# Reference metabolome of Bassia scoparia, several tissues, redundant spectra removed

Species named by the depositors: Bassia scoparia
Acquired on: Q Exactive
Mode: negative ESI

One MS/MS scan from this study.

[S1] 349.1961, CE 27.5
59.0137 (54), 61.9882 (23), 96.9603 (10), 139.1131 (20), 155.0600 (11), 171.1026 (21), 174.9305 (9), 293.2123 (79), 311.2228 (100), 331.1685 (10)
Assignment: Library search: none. No confident formula. Fragments with one fitting formula: 139.1131 C9H15O-, 59.0137 C2H3O2-.
